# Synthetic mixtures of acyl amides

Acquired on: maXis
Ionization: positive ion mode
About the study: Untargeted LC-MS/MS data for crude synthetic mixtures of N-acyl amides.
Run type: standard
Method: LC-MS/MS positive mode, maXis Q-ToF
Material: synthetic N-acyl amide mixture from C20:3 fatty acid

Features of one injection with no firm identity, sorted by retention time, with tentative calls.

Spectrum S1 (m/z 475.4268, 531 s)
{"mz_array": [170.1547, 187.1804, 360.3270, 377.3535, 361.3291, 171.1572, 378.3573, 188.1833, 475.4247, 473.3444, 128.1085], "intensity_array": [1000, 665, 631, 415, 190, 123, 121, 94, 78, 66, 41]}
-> Best ion formula, uncertain: C30H55N2O2+.

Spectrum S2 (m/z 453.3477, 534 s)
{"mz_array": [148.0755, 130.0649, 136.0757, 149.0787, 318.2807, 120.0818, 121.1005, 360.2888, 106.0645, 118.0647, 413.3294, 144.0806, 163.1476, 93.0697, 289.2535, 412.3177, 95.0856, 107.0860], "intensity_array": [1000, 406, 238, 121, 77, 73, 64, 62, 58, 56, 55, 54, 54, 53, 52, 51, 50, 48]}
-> Assigned ions: 148.0755 C9H10NO+, 136.0757 C8H10NO+, 130.0649 C9H8N+. Best ion formula, uncertain: C29H45N2O2+.

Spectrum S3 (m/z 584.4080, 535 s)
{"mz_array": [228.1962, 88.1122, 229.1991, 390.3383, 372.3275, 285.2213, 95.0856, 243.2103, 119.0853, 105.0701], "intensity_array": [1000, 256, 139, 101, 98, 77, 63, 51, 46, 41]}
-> Fragments with one fitting formula: 95.0856 C7H11+, 88.1122 C5H14N+. No formula scored well. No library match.

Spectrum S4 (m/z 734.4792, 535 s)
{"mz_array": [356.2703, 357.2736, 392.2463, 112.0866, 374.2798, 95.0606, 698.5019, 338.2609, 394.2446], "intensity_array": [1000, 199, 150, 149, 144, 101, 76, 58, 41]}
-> Fragments with one fitting formula: 112.0866 C5H10N3+, 95.0606 C5H7N2+. No formula scored well. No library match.

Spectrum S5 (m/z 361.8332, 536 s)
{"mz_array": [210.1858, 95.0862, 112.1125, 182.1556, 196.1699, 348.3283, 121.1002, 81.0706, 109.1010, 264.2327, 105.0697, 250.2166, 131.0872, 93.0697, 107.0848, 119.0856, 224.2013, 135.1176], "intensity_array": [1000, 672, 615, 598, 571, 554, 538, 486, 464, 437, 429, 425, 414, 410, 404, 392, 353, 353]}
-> Fragments with one fitting formula: 112.1125 C7H14N+, 95.0862 C7H11+, 81.0706 C6H9+. No formula scored well. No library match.

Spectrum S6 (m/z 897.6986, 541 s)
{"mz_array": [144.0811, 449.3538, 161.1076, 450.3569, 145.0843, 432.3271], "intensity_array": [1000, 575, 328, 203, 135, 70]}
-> The ion at 449.3538 would be the monomer if this is a proton-bound dimer. Fragments with one fitting formula: 161.1076 C10H13N2+. No formula scored well. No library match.

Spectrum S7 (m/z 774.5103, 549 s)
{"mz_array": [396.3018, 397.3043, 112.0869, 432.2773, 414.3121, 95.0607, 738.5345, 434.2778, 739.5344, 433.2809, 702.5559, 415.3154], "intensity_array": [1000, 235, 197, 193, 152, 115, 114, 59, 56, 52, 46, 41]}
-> Precursor loses HCl to 738.5345. Fragments with one fitting formula: 112.0869 C5H10N3+, 95.0607 C5H7N2+. No formula scored well. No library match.

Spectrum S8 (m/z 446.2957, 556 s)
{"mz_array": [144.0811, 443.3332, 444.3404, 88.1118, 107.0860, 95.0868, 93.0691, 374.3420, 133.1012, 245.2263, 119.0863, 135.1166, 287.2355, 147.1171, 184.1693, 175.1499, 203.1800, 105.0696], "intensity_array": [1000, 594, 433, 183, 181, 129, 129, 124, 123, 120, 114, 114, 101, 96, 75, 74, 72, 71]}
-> Fragments with one fitting formula: 133.1012 C10H13+, 107.0860 C8H11+, 88.1118 C5H14N+. No formula scored well. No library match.

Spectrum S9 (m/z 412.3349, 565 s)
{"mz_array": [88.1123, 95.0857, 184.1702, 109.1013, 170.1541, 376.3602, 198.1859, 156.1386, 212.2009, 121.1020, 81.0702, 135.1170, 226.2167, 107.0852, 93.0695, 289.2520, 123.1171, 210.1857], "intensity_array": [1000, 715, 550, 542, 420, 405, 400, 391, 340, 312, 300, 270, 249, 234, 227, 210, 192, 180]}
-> Fragments with one fitting formula: 109.1013 C8H13+, 95.0857 C7H11+, 88.1123 C5H14N+. No formula scored well. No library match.

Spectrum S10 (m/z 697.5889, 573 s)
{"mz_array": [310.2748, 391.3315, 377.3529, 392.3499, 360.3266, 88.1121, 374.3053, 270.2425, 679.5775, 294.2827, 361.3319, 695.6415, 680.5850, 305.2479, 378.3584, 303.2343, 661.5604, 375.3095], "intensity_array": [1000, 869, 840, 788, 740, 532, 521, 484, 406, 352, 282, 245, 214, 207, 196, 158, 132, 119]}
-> Precursor loses H2O to 679.5775. Fragments with one fitting formula: 88.1121 C5H14N+. No formula scored well. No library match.

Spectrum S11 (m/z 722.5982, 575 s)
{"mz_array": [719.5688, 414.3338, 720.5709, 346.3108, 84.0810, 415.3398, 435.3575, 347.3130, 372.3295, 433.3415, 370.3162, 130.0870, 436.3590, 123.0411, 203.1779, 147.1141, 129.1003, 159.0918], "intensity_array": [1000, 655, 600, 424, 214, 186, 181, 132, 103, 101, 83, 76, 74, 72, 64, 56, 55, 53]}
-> Fragments with one fitting formula: 159.0918 C10H11N2+, 130.0870 C6H12NO2+, 84.0810 C5H10N+. Often a marker: 84.0810 (lysine or pipecolate immonium); isomers are possible. No formula scored well. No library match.

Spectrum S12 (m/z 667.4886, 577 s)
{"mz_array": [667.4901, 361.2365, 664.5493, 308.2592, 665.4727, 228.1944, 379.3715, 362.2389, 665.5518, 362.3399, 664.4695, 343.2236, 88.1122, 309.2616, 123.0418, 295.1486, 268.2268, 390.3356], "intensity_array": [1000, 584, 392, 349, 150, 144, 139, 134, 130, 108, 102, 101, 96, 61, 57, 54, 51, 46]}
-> Fragments with one fitting formula: 88.1122 C5H14N+. No formula scored well. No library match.

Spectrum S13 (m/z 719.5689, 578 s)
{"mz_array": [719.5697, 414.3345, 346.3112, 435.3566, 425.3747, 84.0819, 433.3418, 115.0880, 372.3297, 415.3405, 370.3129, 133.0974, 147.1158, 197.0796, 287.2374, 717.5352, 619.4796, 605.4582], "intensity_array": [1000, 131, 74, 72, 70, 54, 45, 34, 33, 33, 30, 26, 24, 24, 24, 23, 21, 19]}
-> Fragments with one fitting formula: 133.0974 C5H13N2O2+. No formula scored well. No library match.

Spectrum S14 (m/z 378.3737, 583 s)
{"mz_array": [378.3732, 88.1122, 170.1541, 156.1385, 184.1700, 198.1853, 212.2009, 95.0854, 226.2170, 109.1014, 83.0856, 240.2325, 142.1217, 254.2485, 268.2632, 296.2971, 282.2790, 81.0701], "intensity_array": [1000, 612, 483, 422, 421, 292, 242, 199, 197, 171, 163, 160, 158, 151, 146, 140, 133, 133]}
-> Fragment formulas: 184.1700 C11H22NO+, 170.1541 C10H20NO+, 156.1385 C9H18NO+, 88.1122 C5H14N+. Tentatively N-heptyloctadeca-9,12-dienamide, CCCCCC=CCC=CCCCCCCCC(=O)NCCCCCCC or a related isomer (C25H47NO, [M+H]+). Class: Fatty Acyls.
Possible structures for C25H47NO [M+H]+ (probability): N-heptyloctadeca-9,12-dienamide, CCCCCC=CCC=CCCCCCCCC(=O)NCCCCCCC 23%; amylamine-C20:2, CCCCCC=CCC=CCCCCCCCCCC(=O)NCCCCC 11%; other 66%

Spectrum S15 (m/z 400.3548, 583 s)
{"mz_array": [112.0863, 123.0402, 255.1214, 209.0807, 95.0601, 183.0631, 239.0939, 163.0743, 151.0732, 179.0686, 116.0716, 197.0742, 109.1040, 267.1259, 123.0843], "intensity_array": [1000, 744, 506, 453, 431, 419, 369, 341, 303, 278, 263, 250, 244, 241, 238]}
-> Composition C25H47NNaO+; not identified further. This ion alone may not settle the call.

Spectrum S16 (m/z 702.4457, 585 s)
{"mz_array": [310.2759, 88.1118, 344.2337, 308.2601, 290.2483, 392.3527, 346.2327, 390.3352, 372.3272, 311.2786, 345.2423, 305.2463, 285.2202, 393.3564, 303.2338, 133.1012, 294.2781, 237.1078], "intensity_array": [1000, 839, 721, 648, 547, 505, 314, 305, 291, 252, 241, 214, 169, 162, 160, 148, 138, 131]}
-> Fragments with one fitting formula: 133.1012 C10H13+, 88.1118 C5H14N+. No formula scored well. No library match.

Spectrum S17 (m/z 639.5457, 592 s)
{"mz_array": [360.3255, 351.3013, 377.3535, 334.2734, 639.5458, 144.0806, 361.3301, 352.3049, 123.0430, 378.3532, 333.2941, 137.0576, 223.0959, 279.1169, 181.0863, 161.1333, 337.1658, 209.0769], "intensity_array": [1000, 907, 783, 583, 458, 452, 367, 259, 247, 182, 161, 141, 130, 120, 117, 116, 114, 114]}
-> No formula scored well. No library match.

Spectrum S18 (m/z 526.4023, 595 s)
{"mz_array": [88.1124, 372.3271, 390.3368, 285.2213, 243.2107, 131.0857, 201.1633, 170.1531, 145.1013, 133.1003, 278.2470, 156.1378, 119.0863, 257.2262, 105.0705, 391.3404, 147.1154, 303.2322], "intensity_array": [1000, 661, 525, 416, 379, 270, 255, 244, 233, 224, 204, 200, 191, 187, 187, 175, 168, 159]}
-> Fragments with one fitting formula: 145.1013 C11H13+, 131.0857 C10H11+, 88.1124 C5H14N+. No formula scored well. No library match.

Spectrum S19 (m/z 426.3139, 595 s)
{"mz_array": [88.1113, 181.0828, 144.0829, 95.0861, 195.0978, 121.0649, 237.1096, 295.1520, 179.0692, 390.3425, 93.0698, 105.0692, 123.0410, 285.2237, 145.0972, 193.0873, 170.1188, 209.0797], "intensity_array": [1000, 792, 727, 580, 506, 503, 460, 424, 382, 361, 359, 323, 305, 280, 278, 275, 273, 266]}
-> Fragments with one fitting formula: 121.0649 C8H9O+, 95.0861 C7H11+, 93.0698 C7H9+. No formula scored well. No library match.

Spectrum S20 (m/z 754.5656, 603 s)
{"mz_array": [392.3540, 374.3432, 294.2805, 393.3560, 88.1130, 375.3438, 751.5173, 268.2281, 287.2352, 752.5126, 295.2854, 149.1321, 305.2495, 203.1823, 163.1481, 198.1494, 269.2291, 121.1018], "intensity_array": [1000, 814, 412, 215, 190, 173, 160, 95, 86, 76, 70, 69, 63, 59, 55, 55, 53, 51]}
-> Fragments with one fitting formula: 163.1481 C12H19+, 149.1321 C11H17+, 121.1018 C9H13+. No formula scored well. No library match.

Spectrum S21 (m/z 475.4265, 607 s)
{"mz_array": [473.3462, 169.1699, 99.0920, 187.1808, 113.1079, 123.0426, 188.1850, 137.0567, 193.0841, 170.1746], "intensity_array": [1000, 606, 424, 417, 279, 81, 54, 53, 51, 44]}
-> Best ion formula, uncertain: C30H55N2O2+. This ion alone may not settle the call.

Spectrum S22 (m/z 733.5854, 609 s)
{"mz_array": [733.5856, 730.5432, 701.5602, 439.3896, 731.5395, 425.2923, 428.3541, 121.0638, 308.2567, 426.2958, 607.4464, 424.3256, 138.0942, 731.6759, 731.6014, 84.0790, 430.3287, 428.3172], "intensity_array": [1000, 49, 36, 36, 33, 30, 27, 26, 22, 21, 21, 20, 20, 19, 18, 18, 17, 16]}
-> Precursor loses CH4O to 701.5602. No formula scored well. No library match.

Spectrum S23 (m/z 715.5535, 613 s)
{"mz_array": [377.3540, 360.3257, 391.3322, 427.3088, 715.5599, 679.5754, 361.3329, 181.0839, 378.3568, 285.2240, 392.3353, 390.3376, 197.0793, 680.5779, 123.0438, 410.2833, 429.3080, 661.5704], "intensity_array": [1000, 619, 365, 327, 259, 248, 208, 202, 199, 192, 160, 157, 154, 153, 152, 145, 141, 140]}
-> Precursor loses HCl to 679.5754. Fragments with one fitting formula: 123.0438 C7H7O2+. No formula scored well. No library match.

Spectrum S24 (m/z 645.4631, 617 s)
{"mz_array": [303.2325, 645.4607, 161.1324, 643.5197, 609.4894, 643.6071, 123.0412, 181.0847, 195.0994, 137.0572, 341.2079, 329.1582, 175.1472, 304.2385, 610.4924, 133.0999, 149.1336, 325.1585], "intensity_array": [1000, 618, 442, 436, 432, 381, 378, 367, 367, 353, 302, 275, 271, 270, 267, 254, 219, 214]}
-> Fragments with one fitting formula: 161.1324 C12H17+. No formula scored well. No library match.

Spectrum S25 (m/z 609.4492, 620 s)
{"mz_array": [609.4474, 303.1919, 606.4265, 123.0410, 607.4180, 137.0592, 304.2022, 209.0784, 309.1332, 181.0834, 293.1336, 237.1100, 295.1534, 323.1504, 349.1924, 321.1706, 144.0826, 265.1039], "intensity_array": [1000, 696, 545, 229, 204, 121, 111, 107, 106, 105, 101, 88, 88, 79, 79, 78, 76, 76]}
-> No formula scored well. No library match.
